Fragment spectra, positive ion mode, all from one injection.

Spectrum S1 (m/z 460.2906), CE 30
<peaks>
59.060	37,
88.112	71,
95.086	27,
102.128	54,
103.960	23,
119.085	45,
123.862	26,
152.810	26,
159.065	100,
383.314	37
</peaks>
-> Formula candidates: C23H42NO8+ (score 0.61, explains 50%). If C23H42NO8+: main product ions: 159.065 C7H11O4+, 119.085 C9H11+, 95.086 C7H11+. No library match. The spectrum may be mixed. It comes off at 12.2 min.

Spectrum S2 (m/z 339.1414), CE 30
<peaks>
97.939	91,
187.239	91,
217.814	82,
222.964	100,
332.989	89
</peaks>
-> Tentative composition C15H24NaO7+. Another ion of the same compound would help confirm this. Much of the strong signal is not assigned to this ion. The spectrum may be mixed. It comes off at 12.3 min.

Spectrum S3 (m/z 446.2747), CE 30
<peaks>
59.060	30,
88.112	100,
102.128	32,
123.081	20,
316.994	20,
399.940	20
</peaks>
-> Small ions: 88.112 C5H14N+, 59.060 C2H7N2+. Formula: undetermined. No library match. The spectrum may be mixed. It comes off at 12.2 min.

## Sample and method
Organism or sample type: Caenorhabditis elegans
MS platform: Thermo Orbitrap ID-X Tribrid
Sample metadata: method: positive mode lipidomics, C18; medium: NGM plates with OP50, 51 mM NaCl; genotype: osm-8(dr170) mutant; material: whole worms (day 1 adults); time: day 1 adult; sample source: C.Elegans tissue
Title: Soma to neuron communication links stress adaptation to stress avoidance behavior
